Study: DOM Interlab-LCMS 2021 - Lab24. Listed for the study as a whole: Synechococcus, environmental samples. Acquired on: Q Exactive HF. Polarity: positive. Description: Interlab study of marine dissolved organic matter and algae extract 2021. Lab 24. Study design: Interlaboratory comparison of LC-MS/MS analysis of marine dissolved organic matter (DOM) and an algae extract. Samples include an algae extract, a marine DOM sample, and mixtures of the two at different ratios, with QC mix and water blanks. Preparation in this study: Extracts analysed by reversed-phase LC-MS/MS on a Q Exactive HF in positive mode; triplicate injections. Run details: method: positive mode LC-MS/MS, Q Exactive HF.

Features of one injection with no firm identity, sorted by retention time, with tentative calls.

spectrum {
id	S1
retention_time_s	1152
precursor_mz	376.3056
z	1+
59.0493/6 C3H7O+
69.0699/6 C5H9+
83.0855/13 C6H11+
89.0598/21
93.0699/10 C7H9+
95.0855/26 C7H11+
97.0648/9 C6H9O+
97.1012/4 C7H13+
107.0856/23 C8H11+
109.1012/26 C8H13+
119.0853/6 C9H11+
121.1012/23 C9H13+
125.0960/7 C8H13O+
133.0860/16
135.1169/100 C10H15+
149.1327/12 C11H17+
151.0965/72 C6H15O4+
153.1274/28 C10H17O+
167.1430/5 C11H19O+
191.1794/60 C14H23+ loss of C6H19NO5
209.1900/12
241.1440/6
}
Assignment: Likely formula C20H38O5 ([M+NH4]+, ion C20H42NO5+).

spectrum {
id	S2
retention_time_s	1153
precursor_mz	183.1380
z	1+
57.0702/48 C4H9+ loss of C7H10O2
69.0700/19 C5H9+ loss of C6H10O2
81.0699/61 C6H9+ loss of C5H10O2
83.0855/26 C6H11+ loss of C5H8O2
85.0649/17 C5H9O+ loss of C6H10O
95.0856/65 C7H11+ loss of C4H8O2
97.1012/23 C7H13+ loss of C4H6O2
99.0441/42 C5H7O2+ loss of C6H12
105.0335/100
109.0649/19 C7H9O+ loss of C4H10O
109.1012/41 C8H13+ loss of C3H6O2
123.0804/27 C8H11O+ loss of C3H8O
123.1168/40 C9H15+ loss of C2H4O2
125.0962/31 C8H13O+ loss of C3H6O
137.0963/20 C9H13O+ loss of C2H6O
137.1326/71 C10H17+ loss of CH2O2
147.1169/16 C11H15+ loss of 2 H2O
151.1119/15 C10H15O+ loss of CH4O
155.1068/16 C9H15O2+ loss of C2H4
155.1431/50 C10H19O+ loss of CO
165.1275/29 C11H17O+ loss of H2O
183.1381/56 precursor
}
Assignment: Likely formula C11H18O2 ([M+H]+, ion C11H19O2+).

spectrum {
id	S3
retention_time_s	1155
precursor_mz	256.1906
69.0700/17 C5H9+ loss of C9H17NO3
83.0855/30 C6H11+ loss of C8H15NO3
97.1012/12 C7H13+ loss of C7H13NO3
107.0854/29 C8H11+ loss of C6H15NO3
109.1012/38 C8H13+ loss of C6H13NO3
111.0441/20 C6H7O2+ loss of C8H19NO
111.0805/29 C7H11O+ loss of C7H15NO2
121.1012/17 C9H13+ loss of C5H13NO3
123.1168/16 C9H15+ loss of C5H11NO3
149.1327/28 C11H17+ loss of C3H9NO3
150.1359/11
161.0807/11
165.1277/28 C11H17O+ loss of C3H9NO2
167.1431/100 C11H19O+ loss of C3H7NO2
168.1464/29
179.1428/12 C12H19O+ loss of C2H7NO2
196.1416/23
206.1257/19
207.1380/55 C13H19O2+ loss of CH7NO
224.1364/35
239.1643/16 C14H23O3+ loss of NH3
242.1470/35
}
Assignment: Likely formula C14H22O3 ([M+NH4]+, ion C14H26NO3+).

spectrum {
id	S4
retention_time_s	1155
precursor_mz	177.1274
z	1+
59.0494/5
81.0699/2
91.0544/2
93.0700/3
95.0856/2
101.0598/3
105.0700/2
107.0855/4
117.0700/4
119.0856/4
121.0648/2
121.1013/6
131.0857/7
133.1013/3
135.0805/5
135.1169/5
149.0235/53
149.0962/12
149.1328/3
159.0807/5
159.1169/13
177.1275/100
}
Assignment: The ion is C12H17O+.

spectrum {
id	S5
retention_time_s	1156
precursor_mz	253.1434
91.0543/10 C7H7+ loss of C7H14O4
95.0856/20 C7H11+ loss of C7H10O4
109.1011/8 C8H13+ loss of C6H8O4
119.0856/78 C9H11+ loss of C5H10O4
123.0804/15 C8H11O+ loss of C6H10O3
133.1012/29 C10H13+ loss of C4H8O4
137.0962/12 C9H13O+ loss of C5H8O3
141.0910/14 C8H13O2+ loss of C6H8O2
161.0961/20 C11H13O+ loss of C3H8O3
161.1324/9 C12H17+ loss of C2H4O4
175.1481/26 C13H19+ loss of CH2O4
179.1069/14 C11H15O2+ loss of C3H6O2
185.1324/9
193.1225/13 C12H17O2+ loss of C2H4O2
193.1587/18
203.1432/22
221.1175/13 C13H17O3+ loss of CH4O
221.1536/100
235.1691/13
239.1279/34 C13H19O4+ loss of CH2
239.1642/18
253.1425/38 precursor
}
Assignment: The ion is C14H21O4+.

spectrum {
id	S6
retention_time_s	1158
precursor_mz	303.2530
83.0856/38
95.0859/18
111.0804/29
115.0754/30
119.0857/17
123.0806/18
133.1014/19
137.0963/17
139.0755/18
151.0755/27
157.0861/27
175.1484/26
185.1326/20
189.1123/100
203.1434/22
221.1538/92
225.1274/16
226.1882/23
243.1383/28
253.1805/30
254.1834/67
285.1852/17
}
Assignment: Likely formula C17H34O4 ([M+H]+, ion C17H35O4+).

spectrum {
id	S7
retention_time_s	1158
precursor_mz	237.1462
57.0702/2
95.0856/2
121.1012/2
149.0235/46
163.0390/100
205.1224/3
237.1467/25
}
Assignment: The ion is C12H22NaO3+. This ion alone may not settle the call. Much of the strong signal is not assigned to this ion.

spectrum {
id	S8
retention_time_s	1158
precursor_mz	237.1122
57.0702/2
149.0234/46 C8H5O3+ loss of C5H12O
163.0390/100 C9H7O3+ loss of C4H10O
205.1224/2
}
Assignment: [M+H]+ of C13H16O4; probably Butyl methyl phthalate, CCCCOC(=O)c1ccccc1C(=O)OC or a near isomer.
Chance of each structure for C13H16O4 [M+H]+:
  Butyl methyl phthalate, CCCCOC(=O)c1ccccc1C(=O)OC: 0.73
  none of these: 0.27
